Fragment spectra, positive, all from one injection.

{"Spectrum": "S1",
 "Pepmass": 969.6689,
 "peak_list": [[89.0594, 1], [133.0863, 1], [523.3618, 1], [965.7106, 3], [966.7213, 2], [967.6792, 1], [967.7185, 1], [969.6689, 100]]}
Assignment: By mass alone: 89.0594 C4H9O2+. Formula: undetermined. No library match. Retention 452 s.

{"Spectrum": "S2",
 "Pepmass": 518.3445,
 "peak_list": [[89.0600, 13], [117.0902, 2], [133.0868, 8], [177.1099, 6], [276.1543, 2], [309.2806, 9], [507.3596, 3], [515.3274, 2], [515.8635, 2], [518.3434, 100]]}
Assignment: By mass alone: 89.0600 C4H9O2+. Often a marker: 89.0600 (polyethylene glycol unit); isomers are possible. Formula: undetermined. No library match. Retention 452 s.

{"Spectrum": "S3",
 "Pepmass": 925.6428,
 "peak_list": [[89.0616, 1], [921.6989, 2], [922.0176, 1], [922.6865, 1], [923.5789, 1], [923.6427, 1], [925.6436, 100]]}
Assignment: Best ion formula, uncertain: C46H94NaO16+. This ion alone may not settle the call. Retention 452 s.

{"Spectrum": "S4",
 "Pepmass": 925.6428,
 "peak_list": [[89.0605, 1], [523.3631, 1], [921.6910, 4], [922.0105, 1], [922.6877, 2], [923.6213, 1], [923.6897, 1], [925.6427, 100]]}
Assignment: Best ion formula, uncertain: C46H94NaO16+. This ion alone may not settle the call. Retention 453 s.

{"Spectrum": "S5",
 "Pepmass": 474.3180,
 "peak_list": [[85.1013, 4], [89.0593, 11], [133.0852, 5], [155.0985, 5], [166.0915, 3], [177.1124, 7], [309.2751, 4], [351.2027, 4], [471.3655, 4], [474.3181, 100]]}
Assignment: By mass alone: 89.0593 C4H9O2+, 85.1013 C6H13+. Often a marker: 89.0593 (polyethylene glycol unit); isomers are possible. Formula: undetermined. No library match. Retention 453 s.

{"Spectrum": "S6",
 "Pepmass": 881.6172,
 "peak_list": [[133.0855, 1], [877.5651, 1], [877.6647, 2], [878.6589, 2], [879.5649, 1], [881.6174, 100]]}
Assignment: Composition C44H90NaO15+; not identified further. This ion alone may not settle the call. Retention 454 s.

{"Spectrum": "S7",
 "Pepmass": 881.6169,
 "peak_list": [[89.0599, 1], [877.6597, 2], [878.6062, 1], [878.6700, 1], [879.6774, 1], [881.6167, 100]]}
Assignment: Best ion formula, uncertain: C44H90NaO15+. This ion alone may not settle the call. Retention 455 s.

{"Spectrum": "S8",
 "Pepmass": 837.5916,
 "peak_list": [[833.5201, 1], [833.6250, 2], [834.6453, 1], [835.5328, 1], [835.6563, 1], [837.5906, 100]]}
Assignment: Best ion formula, uncertain: C42H86NaO14+. This ion alone may not settle the call. Retention 455 s.

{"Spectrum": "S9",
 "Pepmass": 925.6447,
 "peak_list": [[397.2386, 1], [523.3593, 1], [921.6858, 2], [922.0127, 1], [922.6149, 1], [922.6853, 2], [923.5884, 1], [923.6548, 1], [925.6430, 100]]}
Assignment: Best ion formula, uncertain: C46H94NaO16+. This ion alone may not settle the call. Retention 455 s.

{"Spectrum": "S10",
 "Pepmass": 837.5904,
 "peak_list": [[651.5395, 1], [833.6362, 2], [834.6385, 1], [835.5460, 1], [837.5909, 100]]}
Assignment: Best ion formula, uncertain: C42H86NaO14+. This ion alone may not settle the call. Retention 455 s.

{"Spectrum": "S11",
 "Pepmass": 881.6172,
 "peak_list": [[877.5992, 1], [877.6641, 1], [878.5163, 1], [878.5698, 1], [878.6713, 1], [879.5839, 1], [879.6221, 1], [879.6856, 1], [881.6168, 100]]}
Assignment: Best ion formula, uncertain: C44H90NaO15+. This ion alone may not settle the call. Retention 456 s.

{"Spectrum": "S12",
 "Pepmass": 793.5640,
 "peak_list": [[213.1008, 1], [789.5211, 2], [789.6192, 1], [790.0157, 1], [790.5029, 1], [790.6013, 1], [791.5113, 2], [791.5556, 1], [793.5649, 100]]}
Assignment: Best ion formula, uncertain: C40H82NaO13+. This ion alone may not settle the call. Retention 456 s.

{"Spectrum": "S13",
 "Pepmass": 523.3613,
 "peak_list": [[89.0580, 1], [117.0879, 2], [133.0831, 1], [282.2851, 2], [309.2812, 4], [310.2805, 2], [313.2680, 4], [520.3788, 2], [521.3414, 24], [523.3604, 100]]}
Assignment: Best ion formula, uncertain: C28H52NaO7+. A better scan would help confirm this. Retention 456 s.

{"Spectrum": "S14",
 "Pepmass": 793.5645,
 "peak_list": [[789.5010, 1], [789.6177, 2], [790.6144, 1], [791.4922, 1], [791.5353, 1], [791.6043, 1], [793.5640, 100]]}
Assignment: Best ion formula, uncertain: C40H82NaO13+. This ion alone may not settle the call. Retention 456 s.

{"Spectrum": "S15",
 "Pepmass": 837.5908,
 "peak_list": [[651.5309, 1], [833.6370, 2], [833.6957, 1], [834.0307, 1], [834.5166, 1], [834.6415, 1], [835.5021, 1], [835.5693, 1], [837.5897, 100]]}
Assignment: Best ion formula, uncertain: C42H86NaO14+. This ion alone may not settle the call. Retention 456 s.
